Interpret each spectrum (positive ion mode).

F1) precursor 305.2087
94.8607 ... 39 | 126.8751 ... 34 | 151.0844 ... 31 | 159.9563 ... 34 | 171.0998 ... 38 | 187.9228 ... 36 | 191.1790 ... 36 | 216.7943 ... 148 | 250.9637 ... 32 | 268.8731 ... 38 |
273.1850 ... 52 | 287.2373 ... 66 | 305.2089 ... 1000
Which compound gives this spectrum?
The ion is C17H30NaO3+. This ion alone may not settle the call. Eluted at 23.1 min.

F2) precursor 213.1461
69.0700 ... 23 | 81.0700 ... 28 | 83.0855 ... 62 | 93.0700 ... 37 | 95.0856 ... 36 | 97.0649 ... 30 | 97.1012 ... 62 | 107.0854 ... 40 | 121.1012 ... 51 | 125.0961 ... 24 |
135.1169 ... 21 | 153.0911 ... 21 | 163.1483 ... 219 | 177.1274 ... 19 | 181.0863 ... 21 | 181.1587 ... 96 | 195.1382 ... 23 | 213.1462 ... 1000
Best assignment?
Tentative composition C10H22NaO3+. Estimated probability 0.69. Eluted at 23.1 min.
Assigned peaks: m/z 213.1462 C10H22NaO3+ precursor | m/z 135.1169 C10H15+ | m/z 125.0961 C8H13O+ | m/z 121.1012 C9H13+ | m/z 107.0854 C8H11+ | m/z 97.1012 C7H13+ | m/z 97.0649 C6H9O+ | m/z 95.0856 C7H11+ | m/z 93.0700 C7H9+ | m/z 83.0855 C6H11+ | m/z 81.0700 C6H9+ | m/z 69.0700 C5H9+

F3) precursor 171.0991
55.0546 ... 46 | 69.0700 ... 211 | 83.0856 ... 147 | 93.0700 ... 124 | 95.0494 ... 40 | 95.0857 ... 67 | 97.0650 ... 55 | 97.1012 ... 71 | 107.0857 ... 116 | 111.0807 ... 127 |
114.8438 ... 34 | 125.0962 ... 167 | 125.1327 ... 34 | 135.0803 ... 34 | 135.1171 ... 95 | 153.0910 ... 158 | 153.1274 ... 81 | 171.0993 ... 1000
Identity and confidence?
Small ions: 97.0650 C6H9O+, 95.0494 C6H7O+. Eluted at 23.1 min.

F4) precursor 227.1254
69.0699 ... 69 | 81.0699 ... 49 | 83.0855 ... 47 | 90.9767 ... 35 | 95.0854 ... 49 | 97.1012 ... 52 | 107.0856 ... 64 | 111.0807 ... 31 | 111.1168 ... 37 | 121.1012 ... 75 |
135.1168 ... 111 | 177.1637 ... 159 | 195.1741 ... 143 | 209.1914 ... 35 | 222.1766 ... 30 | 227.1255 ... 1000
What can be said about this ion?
Likely formula C10H20O4 ([M+Na]+, ion C10H20NaO4+). Estimated probability 0.85. Eluted at 23.1 min.
Assigned peaks: m/z 227.1255 C10H20NaO4+ precursor | m/z 135.1168 C10H15+ | m/z 121.1012 C9H13+ | m/z 111.1168 C8H15+ | m/z 111.0807 C7H11O+ | m/z 107.0856 C8H11+ | m/z 97.1012 C7H13+ | m/z 95.0854 C7H11+ | m/z 83.0855 C6H11+ | m/z 81.0699 C6H9+ | m/z 69.0699 C5H9+

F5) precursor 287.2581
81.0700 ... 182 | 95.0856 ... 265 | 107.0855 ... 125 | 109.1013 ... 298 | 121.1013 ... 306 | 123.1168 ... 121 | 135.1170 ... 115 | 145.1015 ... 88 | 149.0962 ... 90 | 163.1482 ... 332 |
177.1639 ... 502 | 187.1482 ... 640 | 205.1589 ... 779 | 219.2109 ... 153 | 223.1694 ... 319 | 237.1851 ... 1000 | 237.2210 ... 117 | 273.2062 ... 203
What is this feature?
Likely formula C17H34O3 ([M+H]+, ion C17H35O3+). Much of the strong signal is not assigned to this ion. Eluted at 23.1 min.

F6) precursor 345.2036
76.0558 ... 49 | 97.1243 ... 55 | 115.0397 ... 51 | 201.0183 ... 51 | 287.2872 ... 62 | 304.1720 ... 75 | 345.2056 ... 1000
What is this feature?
The ion is C19H30NaO4+. This ion alone may not settle the call. Eluted at 23.1 min.

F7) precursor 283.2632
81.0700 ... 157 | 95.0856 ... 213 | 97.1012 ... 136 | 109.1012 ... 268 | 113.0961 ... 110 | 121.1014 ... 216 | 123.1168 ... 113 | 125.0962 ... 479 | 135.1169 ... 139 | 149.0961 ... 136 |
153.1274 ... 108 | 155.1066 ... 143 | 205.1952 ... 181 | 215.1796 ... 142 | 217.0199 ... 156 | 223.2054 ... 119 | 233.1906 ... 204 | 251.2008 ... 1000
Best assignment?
Likely formula C18H34O2 ([M+H]+, ion C18H35O2+). Estimated probability 0.84. Eluted at 23.2 min.
Assigned peaks: m/z 223.2054 C15H27O+ | m/z 205.1952 C15H25+ | m/z 155.1066 C9H15O2+ | m/z 153.1274 C10H17O+ | m/z 135.1169 C10H15+ | m/z 125.0962 C8H13O+ | m/z 123.1168 C9H15+ | m/z 121.1014 C9H13+ | m/z 113.0961 C7H13O+ | m/z 109.1012 C8H13+ | m/z 97.1012 C7H13+ | m/z 95.0856 C7H11+ | m/z 81.0700 C6H9+

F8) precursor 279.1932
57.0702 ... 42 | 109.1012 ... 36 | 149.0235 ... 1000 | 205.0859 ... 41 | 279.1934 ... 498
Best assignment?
The ion is C15H28NaO3+. This ion alone may not settle the call. Eluted at 23.2 min.

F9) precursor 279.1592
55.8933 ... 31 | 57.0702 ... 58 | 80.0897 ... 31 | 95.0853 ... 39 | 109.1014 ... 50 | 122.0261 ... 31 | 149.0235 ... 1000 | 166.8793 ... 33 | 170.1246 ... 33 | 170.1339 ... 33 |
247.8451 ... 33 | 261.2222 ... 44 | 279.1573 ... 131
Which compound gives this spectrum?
Tentatively Dibutyl phthalate, CCCCOC(=O)c1ccccc1C(=O)OCCCC or a related isomer (C16H22O4, [M+H]+). Likely class: Benzene and substituted derivatives. Estimated probability 0.50. Eluted at 23.2 min.
Candidates for C16H22O4 [M+H]+, with the chance of each: Dibutyl phthalate, CCCCOC(=O)c1ccccc1C(=O)OCCCC (50%) | Diisobutyl phthalate, CC(C)COC(=O)c1ccccc1C(=O)OCC(C)C (7%) | MEHP, CCCCC(CC)COC(=O)c1ccccc1C(=O)O (5%) | none of these (38%)
Assigned peaks: m/z 279.1573 C16H23O4+ precursor | m/z 149.0235 C8H5O3+ | m/z 109.1014 C8H13+ | m/z 57.0702 C4H9+

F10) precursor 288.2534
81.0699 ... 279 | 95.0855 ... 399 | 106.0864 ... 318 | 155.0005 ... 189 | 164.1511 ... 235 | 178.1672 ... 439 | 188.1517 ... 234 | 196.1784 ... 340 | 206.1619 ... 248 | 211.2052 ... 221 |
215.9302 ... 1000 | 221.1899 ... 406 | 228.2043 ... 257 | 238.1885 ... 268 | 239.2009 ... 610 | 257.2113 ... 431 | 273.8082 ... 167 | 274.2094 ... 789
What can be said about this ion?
Tentative composition C16H34NO3+. Eluted at 23.3 min.

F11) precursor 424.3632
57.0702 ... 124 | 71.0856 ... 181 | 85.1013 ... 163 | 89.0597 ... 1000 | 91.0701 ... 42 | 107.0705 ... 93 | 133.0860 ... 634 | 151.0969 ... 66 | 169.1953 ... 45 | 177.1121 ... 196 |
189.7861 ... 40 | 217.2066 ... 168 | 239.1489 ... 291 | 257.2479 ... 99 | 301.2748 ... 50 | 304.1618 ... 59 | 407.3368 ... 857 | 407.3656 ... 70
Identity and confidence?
Likely Laureth-5, CCCCCCCCCCCCOCCOCCOCCOCCOCCO or a close isomer (C22H46O6, [M+NH4]+). Likely class: Organooxygen compounds. Estimated probability 0.74. Eluted at 23.3 min.
Candidates for C22H46O6 [M+NH4]+, with the chance of each: Laureth-5, CCCCCCCCCCCCOCCOCCOCCOCCOCCO (74%) | none of these (26%)
Assigned peaks: m/z 407.3368 C22H47O6+ | m/z 239.1489 C10H23O6+ | m/z 169.1953 C12H25+ | m/z 151.0969 C6H15O4+ | m/z 107.0705 C4H11O3+ | m/z 85.1013 C6H13+ | m/z 71.0856 C5H11+ | m/z 57.0702 C4H9+

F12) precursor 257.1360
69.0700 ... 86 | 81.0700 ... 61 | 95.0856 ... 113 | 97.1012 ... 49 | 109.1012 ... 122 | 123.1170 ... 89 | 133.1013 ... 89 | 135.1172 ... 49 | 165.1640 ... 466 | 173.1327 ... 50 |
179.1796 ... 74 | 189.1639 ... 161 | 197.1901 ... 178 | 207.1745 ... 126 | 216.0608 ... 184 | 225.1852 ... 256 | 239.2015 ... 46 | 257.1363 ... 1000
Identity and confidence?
Small ions: 173.1327 C13H17+, 133.1013 C10H13+, 97.1012 C7H13+, 95.0856 C7H11+, 81.0700 C6H9+, 69.0700 C5H9+. Eluted at 23.3 min.

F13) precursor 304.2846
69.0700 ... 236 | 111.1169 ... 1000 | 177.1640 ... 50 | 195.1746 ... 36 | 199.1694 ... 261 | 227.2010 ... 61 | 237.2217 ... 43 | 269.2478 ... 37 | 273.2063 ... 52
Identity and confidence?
Likely formula C17H34O3 ([M+NH4]+, ion C17H38NO3+). Estimated probability 0.87. Eluted at 23.3 min.
Assigned peaks: m/z 237.2217 C16H29O+ | m/z 227.2010 C14H27O2+ | m/z 111.1169 C8H15+ | m/z 69.0700 C5H9+

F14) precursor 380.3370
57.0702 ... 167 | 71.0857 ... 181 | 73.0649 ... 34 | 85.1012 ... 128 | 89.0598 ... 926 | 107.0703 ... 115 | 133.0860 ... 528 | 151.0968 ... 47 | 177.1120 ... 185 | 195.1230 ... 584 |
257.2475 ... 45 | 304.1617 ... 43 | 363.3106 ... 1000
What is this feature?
Likely 3,6,9,12-Tetraoxatetracosan-1-ol, CCCCCCCCCCCCOCCOCCOCCOCCO or a close isomer (C20H42O5, [M+NH4]+). Likely class: Organooxygen compounds. Estimated probability 0.81. Eluted at 23.3 min.
Candidates for C20H42O5 [M+NH4]+, with the chance of each: 3,6,9,12-Tetraoxatetracosan-1-ol, CCCCCCCCCCCCOCCOCCOCCOCCO (81%) | 2-[2-[2-[2-(3-methylundecoxy)ethoxy]ethoxy]ethoxy]ethanol, CCCCCCCCC(C)CCOCCOCCOCCOCCO (6%) | none of these (13%)
Assigned peaks: m/z 363.3106 C20H43O5+ | m/z 195.1230 C8H19O5+ | m/z 151.0968 C6H15O4+ | m/z 107.0703 C4H11O3+ | m/z 85.1012 C6H13+ | m/z 71.0857 C5H11+ | m/z 57.0702 C4H9+

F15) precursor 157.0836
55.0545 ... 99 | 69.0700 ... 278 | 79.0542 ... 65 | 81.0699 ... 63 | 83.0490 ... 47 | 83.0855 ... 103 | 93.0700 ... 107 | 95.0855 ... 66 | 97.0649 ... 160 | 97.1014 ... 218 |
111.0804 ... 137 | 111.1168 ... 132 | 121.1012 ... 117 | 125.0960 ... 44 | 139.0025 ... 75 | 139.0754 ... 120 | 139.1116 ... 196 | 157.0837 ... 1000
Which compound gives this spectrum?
Likely formula C6H14O3 ([M+Na]+, ion C6H14NaO3+). Eluted at 23.3 min.

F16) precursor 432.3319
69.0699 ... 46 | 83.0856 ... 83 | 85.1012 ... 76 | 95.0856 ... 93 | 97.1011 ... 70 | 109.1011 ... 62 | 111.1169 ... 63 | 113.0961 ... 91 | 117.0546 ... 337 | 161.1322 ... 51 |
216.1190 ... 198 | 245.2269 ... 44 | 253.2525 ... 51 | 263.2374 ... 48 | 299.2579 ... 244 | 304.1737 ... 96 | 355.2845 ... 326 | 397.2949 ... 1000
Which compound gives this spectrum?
Tentative composition C23H46NO6+. Eluted at 23.4 min.
Assigned peaks: m/z 397.2949 C23H41O5+ | m/z 355.2845 C21H39O4+ | m/z 299.2579 C18H35O3+ | m/z 253.2525 C17H33O+ | m/z 161.1322 C12H17+ | m/z 117.0546 C5H9O3+ | m/z 113.0961 C7H13O+ | m/z 111.1169 C8H15+ | m/z 109.1011 C8H13+ | m/z 97.1011 C7H13+ | m/z 95.0856 C7H11+ | m/z 85.1012 C6H13+ | m/z 83.0856 C6H11+ | m/z 69.0699 C5H9+

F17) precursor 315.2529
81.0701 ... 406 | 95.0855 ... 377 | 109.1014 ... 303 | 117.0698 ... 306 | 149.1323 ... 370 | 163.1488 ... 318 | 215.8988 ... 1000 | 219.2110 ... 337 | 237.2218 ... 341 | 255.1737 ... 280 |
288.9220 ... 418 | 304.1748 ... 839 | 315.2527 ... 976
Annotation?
Likely formula C18H34O4 ([M+H]+, ion C18H35O4+). This scan alone may not settle the call. Estimated probability 0.89. Eluted at 23.4 min.
Assigned peaks: m/z 315.2527 C18H35O4+ precursor | m/z 237.2218 C16H29O+ | m/z 219.2110 C16H27+ | m/z 163.1488 C12H19+ | m/z 149.1323 C11H17+ | m/z 117.0698 C9H9+ | m/z 109.1014 C8H13+ | m/z 95.0855 C7H11+ | m/z 81.0701 C6H9+

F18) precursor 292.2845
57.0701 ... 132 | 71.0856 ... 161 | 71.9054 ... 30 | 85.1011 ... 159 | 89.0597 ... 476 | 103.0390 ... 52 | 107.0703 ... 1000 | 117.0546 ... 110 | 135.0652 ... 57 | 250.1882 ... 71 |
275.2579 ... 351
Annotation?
Tentatively 2-(2-dodecoxyethoxy)ethanol, CCCCCCCCCCCCOCCOCCO or a related isomer (C16H34O3, [M+NH4]+). Likely class: Organooxygen compounds. Estimated probability 0.52. Eluted at 23.4 min.
Candidates for C16H34O3 [M+NH4]+, with the chance of each: 2-(2-dodecoxyethoxy)ethanol, CCCCCCCCCCCCOCCOCCO (52%) | 2-[2-(10-methylundecoxy)ethoxy]ethanol, CC(C)CCCCCCCCCOCCOCCO (4%) | 2-[2-(9-methylundecoxy)ethoxy]ethanol, CCC(C)CCCCCCCCOCCOCCO (3%) | none of these (41%)
Assigned peaks: m/z 275.2579 C16H35O3+ | m/z 107.0703 C4H11O3+ | m/z 85.1011 C6H13+ | m/z 71.0856 C5H11+ | m/z 57.0701 C4H9+

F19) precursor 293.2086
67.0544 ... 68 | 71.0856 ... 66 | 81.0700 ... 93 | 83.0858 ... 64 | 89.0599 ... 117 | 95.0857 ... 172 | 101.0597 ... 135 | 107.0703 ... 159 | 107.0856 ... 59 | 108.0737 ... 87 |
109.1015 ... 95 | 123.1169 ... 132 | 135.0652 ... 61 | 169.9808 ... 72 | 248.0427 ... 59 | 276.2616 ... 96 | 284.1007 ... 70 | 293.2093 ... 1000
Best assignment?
Likely formula C16H30O3 ([M+Na]+, ion C16H30NaO3+). This ion alone may not settle the call. Estimated probability 0.76. Eluted at 23.4 min.
Assigned peaks: m/z 293.2093 C16H30NaO3+ precursor | m/z 123.1169 C9H15+ | m/z 109.1015 C8H13+ | m/z 107.0856 C8H11+ | m/z 107.0703 C4H11O3+ | m/z 101.0597 C5H9O2+ | m/z 95.0857 C7H11+ | m/z 83.0858 C6H11+ | m/z 81.0700 C6H9+ | m/z 71.0856 C5H11+ | m/z 67.0544 C5H7+

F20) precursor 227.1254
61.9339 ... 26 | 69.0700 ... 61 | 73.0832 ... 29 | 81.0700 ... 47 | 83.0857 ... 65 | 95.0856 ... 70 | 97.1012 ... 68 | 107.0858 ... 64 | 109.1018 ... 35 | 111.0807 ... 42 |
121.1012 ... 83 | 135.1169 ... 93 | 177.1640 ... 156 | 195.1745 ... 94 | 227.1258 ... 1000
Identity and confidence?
Likely formula C10H20O4 ([M+Na]+, ion C10H20NaO4+). Estimated probability 0.86. Eluted at 23.4 min.
Assigned peaks: m/z 227.1258 C10H20NaO4+ precursor | m/z 135.1169 C10H15+ | m/z 121.1012 C9H13+ | m/z 111.0807 C7H11O+ | m/z 109.1018 C8H13+ | m/z 107.0858 C8H11+ | m/z 97.1012 C7H13+ | m/z 95.0856 C7H11+ | m/z 83.0857 C6H11+ | m/z 81.0700 C6H9+ | m/z 69.0700 C5H9+

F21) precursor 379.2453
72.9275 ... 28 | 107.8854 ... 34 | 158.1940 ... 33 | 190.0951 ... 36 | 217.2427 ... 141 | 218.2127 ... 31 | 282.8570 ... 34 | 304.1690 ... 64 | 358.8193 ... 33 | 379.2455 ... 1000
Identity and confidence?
Tentative composition C20H36NaO5+. This ion alone may not settle the call. Eluted at 23.4 min.

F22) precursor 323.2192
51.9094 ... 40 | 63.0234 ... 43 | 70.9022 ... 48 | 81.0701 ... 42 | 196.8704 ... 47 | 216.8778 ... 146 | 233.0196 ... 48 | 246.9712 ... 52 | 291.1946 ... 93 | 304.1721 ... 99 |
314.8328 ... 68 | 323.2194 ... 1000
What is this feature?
The ion is C17H32NaO4+. This ion alone may not settle the call. Eluted at 23.5 min.

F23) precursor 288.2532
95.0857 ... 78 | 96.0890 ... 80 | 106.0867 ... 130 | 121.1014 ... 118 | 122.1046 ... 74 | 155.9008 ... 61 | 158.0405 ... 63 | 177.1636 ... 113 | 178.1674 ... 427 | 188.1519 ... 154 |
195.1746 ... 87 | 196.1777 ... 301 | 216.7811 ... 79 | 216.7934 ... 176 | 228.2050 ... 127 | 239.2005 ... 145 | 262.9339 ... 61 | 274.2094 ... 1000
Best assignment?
Likely formula C16H30O3 ([M+NH4]+, ion C16H34NO3+). Much of the strong signal is not assigned to this ion. Eluted at 23.6 min.

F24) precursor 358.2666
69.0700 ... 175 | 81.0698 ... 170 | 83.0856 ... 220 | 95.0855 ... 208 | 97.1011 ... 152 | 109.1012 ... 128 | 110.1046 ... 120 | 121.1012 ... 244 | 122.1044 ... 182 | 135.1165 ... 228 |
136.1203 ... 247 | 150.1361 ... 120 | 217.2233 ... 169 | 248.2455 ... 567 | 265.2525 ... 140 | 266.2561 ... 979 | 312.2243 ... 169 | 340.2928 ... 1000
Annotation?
The ion is C20H37O5+. The selected precursor is its M+1 isotope peak. Eluted at 23.7 min.

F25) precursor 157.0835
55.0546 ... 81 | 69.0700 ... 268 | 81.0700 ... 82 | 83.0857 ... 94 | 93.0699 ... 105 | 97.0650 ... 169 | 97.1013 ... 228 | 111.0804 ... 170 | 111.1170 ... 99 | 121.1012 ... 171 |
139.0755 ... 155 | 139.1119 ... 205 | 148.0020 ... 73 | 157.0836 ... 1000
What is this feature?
Likely formula C6H14O3 ([M+Na]+, ion C6H14NaO3+). Eluted at 23.7 min.

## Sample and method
Listed for the study as a whole: Synechococcus, environmental samples
Instrument: Q Exactive HF
Preparation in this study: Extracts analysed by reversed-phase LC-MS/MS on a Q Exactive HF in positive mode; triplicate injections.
Method: positive mode LC-MS/MS, Q Exactive HF
Project: DOM Interlab-LCMS 2021 - Lab24
MassIVE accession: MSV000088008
